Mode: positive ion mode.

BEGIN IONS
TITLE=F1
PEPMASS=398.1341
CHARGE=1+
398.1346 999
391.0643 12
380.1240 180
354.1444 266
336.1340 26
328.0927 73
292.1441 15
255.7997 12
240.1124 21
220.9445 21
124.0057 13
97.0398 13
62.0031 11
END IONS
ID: Losses from the precursor: H2O to 380.1240, CO2 to 354.1444. Tentative formulas, best first: C20H20N3O6+ 0.62. Top candidate: [M+H]+ of C20H19N3O6. Assuming C20H20N3O6+: fragments: 380.1240 C20H18N3O5+, 354.1444 C19H20N3O4+. It comes off at 8.5 min.

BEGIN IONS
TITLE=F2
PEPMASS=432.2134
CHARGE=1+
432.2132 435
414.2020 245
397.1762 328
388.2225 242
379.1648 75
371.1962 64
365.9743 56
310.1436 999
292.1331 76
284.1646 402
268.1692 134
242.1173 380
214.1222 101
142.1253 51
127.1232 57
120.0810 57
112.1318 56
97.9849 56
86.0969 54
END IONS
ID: Likely N-acetylphenylalanine, CC(=O)NC(Cc1ccccc1)C(=O)O (C11H13NO3, [2M+NH4]+). Class: Carboxylic acids and derivatives. This ion alone may not settle the call. It comes off at 8.5 min.

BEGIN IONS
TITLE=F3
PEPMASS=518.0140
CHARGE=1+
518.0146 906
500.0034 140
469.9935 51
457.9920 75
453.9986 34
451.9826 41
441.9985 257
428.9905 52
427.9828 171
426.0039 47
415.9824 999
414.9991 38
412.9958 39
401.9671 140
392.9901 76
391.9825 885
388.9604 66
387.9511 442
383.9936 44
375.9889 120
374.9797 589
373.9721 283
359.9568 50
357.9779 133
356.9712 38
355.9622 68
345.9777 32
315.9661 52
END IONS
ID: Likely inorganic or metal-containing ion. It comes off at 8.6 min.

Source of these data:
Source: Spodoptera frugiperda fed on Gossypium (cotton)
Instrument: Q Exactive
Preparation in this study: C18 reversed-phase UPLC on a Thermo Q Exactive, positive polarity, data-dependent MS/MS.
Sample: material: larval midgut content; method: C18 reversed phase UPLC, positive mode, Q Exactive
Title: Massive Cotton pos gutcontent faeces
MassIVE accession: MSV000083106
